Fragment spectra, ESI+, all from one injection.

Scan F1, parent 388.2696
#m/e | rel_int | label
93.0699 | 6 | C7H9+
95.0493 | 8 | C6H7O+
95.0856 | 6 | C7H11+
99.0441 | 17 | C5H7O2+
107.0857 | 13 | C8H11+
109.0649 | 8 | C7H9O+
119.0856 | 9 | C9H11+
121.1014 | 7 | C9H13+
123.0805 | 10 | C8H11O+
135.0804 | 7 | C9H11O+
137.0963 | 9 | C9H13O+
145.1014 | 6 | C11H13+
147.1170 | 7 | C11H15+
149.0962 | 16 | C10H13O+
153.0910 | 6 | C9H13O2+
165.0912 | 7 | C10H13O2+
189.1276 | 24 | C13H17O+
205.1223 | 7 | C13H17O2+
207.1382 | 100 | C13H19O2+
233.1174 | 8 | 
245.1538 | 6 | 
251.1277 | 6 | 
253.0089 | 8 | 
289.1422 | 10 | 
289.1787 | 7 | 
307.1521 | 13 | 
307.1891 | 16 | 
317.1370 | 6 | 
325.1620 | 6 | 
325.1994 | 14 | 
335.0511 | 12 | 
335.1468 | 14 | 
353.1204 | 6 | 
353.1567 | 19 | 
370.2486 | 7 | 
371.1729 | 7 | 
Result: Ion formula probably C20H38NO6+. Retention time: 341 s.

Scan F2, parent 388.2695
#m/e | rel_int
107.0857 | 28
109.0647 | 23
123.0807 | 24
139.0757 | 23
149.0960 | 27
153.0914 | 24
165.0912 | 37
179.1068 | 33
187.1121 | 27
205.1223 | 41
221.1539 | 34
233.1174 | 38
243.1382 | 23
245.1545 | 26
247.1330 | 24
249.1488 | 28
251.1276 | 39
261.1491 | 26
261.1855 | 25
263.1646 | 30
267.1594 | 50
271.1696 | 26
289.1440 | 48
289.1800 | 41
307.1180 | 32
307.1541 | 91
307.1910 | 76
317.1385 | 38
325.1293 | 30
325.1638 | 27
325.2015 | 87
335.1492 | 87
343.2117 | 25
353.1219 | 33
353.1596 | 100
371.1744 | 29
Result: Ion formula probably C20H38NO6+. This scan alone may not settle the call. Much of the strong signal is not assigned to this ion. Retention time: 334 s.

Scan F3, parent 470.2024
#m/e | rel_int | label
83.0494 | 15 | C5H7O+
99.0442 | 18 | C5H7O2+
109.0648 | 17 | C7H9O+
119.0856 | 15 | C9H11+
123.0806 | 15 | C8H11O+
173.0961 | 14 | C12H13O+
177.0910 | 16 | C11H13O2+
189.0909 | 14 | C12H13O2+
241.1231 | 15 | C16H17O2+
283.1329 | 16 | 
297.1487 | 18 | C19H21O3+
311.1281 | 19 | C19H19O4+
315.1591 | 15 | C19H23O4+
325.1432 | 23 | C20H21O4+
325.1802 | 15 | C21H25O3+
327.1592 | 16 | C20H23O4+
329.1384 | 23 | C19H21O5+
343.1540 | 35 | C20H23O5+
347.1496 | 18 | C19H23O6+
353.1378 | 24 | C21H21O5+
353.1759 | 17 | 
357.1328 | 17 | C20H21O6+
361.1652 | 24 | C20H25O6+
371.1480 | 48 | C21H23O6+ loss of CH9NO4
371.1869 | 32 | 
375.1435 | 20 | C20H23O7+ loss of C2H9NO3
389.1581 | 60 | 
389.1985 | 16 | 
393.1525 | 16 | 
399.1352 | 26 | 
399.1871 | 27 | 
407.1711 | 37 | C21H27O8+ loss of CH5NO2
417.1484 | 68 | 
417.1945 | 32 | 
435.1626 | 100 | 
453.1736 | 37 | 
Result: Ion C22H32NO10+, likely [M+NH4]+ of C22H28O10; structure open. Retention time: 332 s.

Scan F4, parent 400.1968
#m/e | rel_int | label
89.0597 | 13 | C4H9O2+
99.0441 | 13 | C5H7O2+
107.0856 | 14 | C8H11+
115.0754 | 12 | C6H11O2+
135.0805 | 15 | C9H11O+
165.0909 | 14 | C10H13O2+
187.1117 | 16 | C13H15O+
191.1066 | 12 | C12H15O2+
231.1384 | 16 | C15H19O2+
233.1173 | 30 | C14H17O3+
245.1173 | 14 | 
255.1382 | 17 | C17H19O2+
259.1332 | 18 | C16H19O3+
273.1490 | 27 | C17H21O3+
283.1329 | 12 | C18H19O3+
283.1695 | 17 | 
291.1231 | 14 | C16H19O5+
291.1595 | 17 | C17H23O4+
301.1436 | 38 | C18H21O4+ loss of CH9NO4
301.1797 | 20 | 
305.1385 | 17 | C17H21O5+ loss of C2H9NO3
311.1644 | 19 | 
319.1179 | 14 | C17H19O6+ loss of C2H11NO2
319.1544 | 53 | C18H23O5+ loss of CH7NO3
319.1909 | 14 | 
329.1384 | 22 | C19H21O5+ loss of H9NO3
329.1751 | 32 | 
337.1275 | 17 | C17H21O7+ loss of C2H9NO
337.1650 | 37 | C18H25O6+ loss of CH5NO2
347.1483 | 55 | C19H23O6+ loss of 2 H2O + NH3
347.1862 | 100 | 
365.1220 | 18 | 
365.1594 | 83 | C19H25O7+ loss of H2O + NH3
365.1975 | 33 | 
383.1311 | 13 | 
383.1702 | 37 | C19H27O8+ loss of NH3
Result: Ion C19H30NO8+, likely [M+NH4]+ of C19H26O8; structure open. Retention time: 343 s.

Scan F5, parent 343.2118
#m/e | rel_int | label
93.0699 | 33 | C7H9+
107.0856 | 62 | C8H11+
109.1013 | 25 | C8H13+
119.0855 | 36 | C9H11+
121.1012 | 33 | C9H13+
133.1012 | 27 | C10H13+
135.0805 | 29 | C9H11O+
139.0754 | 66 | C8H11O2+
149.0962 | 65 | C10H13O+
159.1170 | 52 | C12H15+
161.0963 | 26 | C11H13O+
165.0911 | 53 | C10H13O2+
175.1482 | 31 | C13H19+
179.1067 | 94 | C11H15O2+
187.1118 | 51 | C13H15O+
195.1380 | 51 | C12H19O2+
203.1432 | 41 | 
205.1224 | 100 | 
217.1589 | 66 | C15H21O+
221.1538 | 90 | C14H21O2+
225.1121 | 36 | C12H17O4+
231.1381 | 30 | C15H19O2+
233.1174 | 61 | 
235.1693 | 32 | C15H23O2+
241.1437 | 25 | C13H21O4+
243.1745 | 40 | C17H23O+
245.1537 | 49 | C16H21O2+ loss of C2H10O4
249.1488 | 43 | C15H21O3+ loss of C3H10O3
251.1279 | 81 | 
261.1852 | 61 | C17H25O2+ loss of CH6O4
263.1643 | 48 | C16H23O3+ loss of C2H8O3
267.1593 | 46 | C15H23O4+ loss of C3H8O2
271.1693 | 43 | C18H23O2+ loss of H8O4
289.1800 | 70 | C18H25O3+ loss of 3 H2O
307.1905 | 63 | C18H27O4+ loss of 2 H2O
325.2013 | 28 | C18H29O5+ loss of H2O
Result: Ion C18H31O6+, likely [M+H]+ of C18H30O6; structure open. Retention time: 333 s.

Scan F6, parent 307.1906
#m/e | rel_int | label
95.0856 | 15 | C7H11+
105.0699 | 13 | C8H9+
107.0856 | 49 | C8H11+
109.0650 | 11 | C7H9O+
109.1012 | 16 | C8H13+
115.0754 | 14 | C6H11O2+
119.0857 | 19 | C9H11+
121.1013 | 28 | C9H13+
131.0856 | 12 | C10H11+
133.1012 | 19 | C10H13+
135.0805 | 25 | C9H11O+
145.1013 | 18 | C11H13+
148.1122 | 100 | 
149.0964 | 42 | C10H13O+
159.1171 | 35 | C12H15+
161.0965 | 13 | C11H13O+
161.1328 | 12 | C12H17+
173.0963 | 13 | C12H13O+
173.1327 | 17 | C13H17+
179.1064 | 10 | C11H15O2+
183.1167 | 10 | 
187.1119 | 32 | C13H15O+
201.0905 | 11 | 
201.1272 | 15 | C14H17O+
205.1224 | 36 | C13H17O2+
215.1067 | 12 | 
225.1636 | 10 | C17H21+ loss of CH6O4
229.1225 | 10 | C15H17O2+ loss of C3H10O2
233.1171 | 20 | C14H17O3+ loss of C4H10O
243.1383 | 13 | C16H19O2+ loss of C2H8O2
243.1747 | 28 | C17H23O+ loss of CH2O2 + H2O
261.1496 | 10 | C16H21O3+ loss of C2H6O
261.1854 | 23 | C17H25O2+ loss of CH2O2
271.1697 | 29 | C18H23O2+ loss of 2 H2O
289.1448 | 19 | 
289.1805 | 29 | C18H25O3+ loss of H2O
Result: The ion is C18H27O4+. Retention time: 331 s.

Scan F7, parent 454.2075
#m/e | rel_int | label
107.0857 | 14 | C8H11+
109.0650 | 15 | C7H9O+
119.0858 | 13 | C9H11+
225.1283 | 13 | C16H17O+
267.1389 | 15 | 
269.1540 | 13 | C18H21O2+
281.1177 | 14 | 
285.1178 | 13 | C10H21O9+
295.1331 | 14 | C19H19O3+
299.1284 | 16 | 
309.1484 | 23 | C20H21O3+
311.1648 | 13 | C20H23O3+
313.1442 | 21 | C19H21O4+
327.1233 | 15 | C19H19O5+
327.1591 | 33 | C20H23O4+
331.1545 | 15 | C19H23O5+
337.1439 | 17 | C21H21O4+
341.1388 | 17 | C20H21O5+
345.1713 | 17 | 
355.1545 | 46 | C21H23O5+ loss of CH9NO4
355.1918 | 21 | 
357.1701 | 14 | C21H25O5+ loss of CH7NO4
359.1490 | 17 | C20H23O6+ loss of C2H9NO3
373.1270 | 24 | 
373.1652 | 65 | C21H25O6+ loss of CH7NO3
377.1596 | 21 | C20H25O7+ loss of C2H7NO2
383.1486 | 30 | C22H23O6+ loss of H9NO3
391.1373 | 19 | 
391.1802 | 34 | 
401.1595 | 67 | C22H25O7+ loss of 2 H2O + NH3
401.1992 | 14 | 
419.1277 | 25 | 
419.1734 | 100 | 
437.1369 | 17 | 
437.1882 | 48 | 
454.2109 | 15 | C22H32NO9+ precursor
Result: Ion C22H32NO9+, likely [M+NH4]+ of C22H28O9; structure open. Retention time: 332 s.

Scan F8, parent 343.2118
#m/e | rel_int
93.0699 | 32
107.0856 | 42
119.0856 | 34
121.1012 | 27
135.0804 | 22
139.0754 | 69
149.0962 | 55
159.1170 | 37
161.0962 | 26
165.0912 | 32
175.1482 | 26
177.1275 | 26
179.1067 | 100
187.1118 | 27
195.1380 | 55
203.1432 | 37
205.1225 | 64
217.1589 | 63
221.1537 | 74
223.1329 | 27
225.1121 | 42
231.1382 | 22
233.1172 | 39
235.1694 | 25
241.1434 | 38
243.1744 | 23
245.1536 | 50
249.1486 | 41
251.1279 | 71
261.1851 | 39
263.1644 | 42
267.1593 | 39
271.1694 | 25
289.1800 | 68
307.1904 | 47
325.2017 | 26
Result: Losses from the precursor: H2O to 325.2017, 2 H2O to 307.1904, 3 H2O to 289.1800. Formula candidates: C18H31O6+ 0.87. Under C18H31O6+: fragments: 325.2017 C18H29O5+, 307.1904 C18H27O4+, 289.1800 C18H25O3+, 271.1694 C18H23O2+, 267.1593 C15H23O4+, 263.1644 C16H23O3+, 261.1851 C17H25O2+, 249.1486 C15H21O3+, 245.1536 C16H21O2+, 243.1744 C17H23O+, 241.1434 C13H21O4+, 235.1694 C15H23O2+, 231.1382 C15H19O2+, 225.1121 C12H17O4+, 223.1329 C13H19O3+, 221.1537 C14H21O2+, 217.1589 C15H21O+, 195.1380 C12H19O2+, 187.1118 C13H15O+, 179.1067 C11H15O2+, 177.1275 C12H17O+, 175.1482 C13H19+, 165.0912 C10H13O2+, 161.0962 C11H13O+, 159.1170 C12H15+, 149.0962 C10H13O+, 139.0754 C8H11O2+, 135.0804 C9H11O+, 121.1012 C9H13+, 119.0856 C9H11+, 107.0856 C8H11+, 93.0699 C7H9+. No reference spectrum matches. Retention time: 339 s.

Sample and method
Source given for the study: environmental samples
Mass spectrometer: Q Exactive
Study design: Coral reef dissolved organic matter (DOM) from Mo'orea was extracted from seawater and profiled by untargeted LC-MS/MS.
Setting: coral reef, Mo'orea
Material: seawater DOM (PPL extract)
Method: Q Exactive LC-MS/MS, PPL extract
Dataset: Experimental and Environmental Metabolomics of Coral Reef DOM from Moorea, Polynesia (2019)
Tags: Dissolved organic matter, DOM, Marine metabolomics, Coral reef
